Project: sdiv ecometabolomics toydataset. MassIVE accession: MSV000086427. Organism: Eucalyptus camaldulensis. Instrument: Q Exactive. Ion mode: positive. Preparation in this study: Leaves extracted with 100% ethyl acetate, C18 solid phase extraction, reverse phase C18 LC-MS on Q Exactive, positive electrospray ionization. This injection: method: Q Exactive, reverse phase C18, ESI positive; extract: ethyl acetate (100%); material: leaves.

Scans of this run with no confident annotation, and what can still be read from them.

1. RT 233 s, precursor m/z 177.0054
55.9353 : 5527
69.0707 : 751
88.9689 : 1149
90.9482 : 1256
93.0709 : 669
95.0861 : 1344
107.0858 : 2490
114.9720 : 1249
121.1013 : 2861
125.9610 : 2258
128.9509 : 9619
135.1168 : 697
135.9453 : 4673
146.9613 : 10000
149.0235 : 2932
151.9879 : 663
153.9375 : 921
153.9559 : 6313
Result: Likely inorganic or metal-containing ion.

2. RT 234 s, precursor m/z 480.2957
57.0706 : 2094 [C4H9+]
81.0706 : 972 [C6H9+]
85.0652 : 2668 [C5H9O+]
93.0700 : 709 [C7H9+]
95.0858 : 3052 [C7H11+]
105.0701 : 1139 [C8H9+]
107.0856 : 1287 [C8H11+]
109.1018 : 5078 [C8H13+]
119.0856 : 2201 [C9H11+]
121.1013 : 1266 [C9H13+]
123.1171 : 6733 [C9H15+]
133.1015 : 741 [C10H13+]
135.1168 : 804 [C10H15+]
147.1167 : 2234 [C11H15+]
149.1322 : 5410 [C11H17+]
159.1171 : 1366 [C12H15+]
161.1323 : 1133 [C12H17+]
171.0647 : 1095 [C8H11O4+]
201.1646 : 1187 [C15H21+]
203.1790 : 3232 [C15H23+]
217.1948 : 10000 [C16H25+]
227.1062 : 1277 [C15H15O2+]
297.1838 : 970
383.3182 : 884
399.7079 : 715
409.2355 : 956
427.2472 : 7573 [C26H35O5+]
445.2602 : 9951 [C26H37O6+]
Result: Tentative composition C26H42NO7+.

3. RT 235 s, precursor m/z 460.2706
69.0345 : 533 [C4H5O+]
83.0500 : 166
85.0293 : 113
91.0550 : 161
107.0862 : 935 [C8H11+]
111.0447 : 208
119.0861 : 10000 [C9H11+]
129.0553 : 327
133.0654 : 189
135.0808 : 2401 [C9H11O+]
147.0658 : 163
281.1388 : 520 [C15H21O5+]
415.2124 : 1886 [C24H31O6+]
460.2705 : 494 [precursor]
Result: Tentative composition C26H38NO6+. This scan alone may not settle the call.
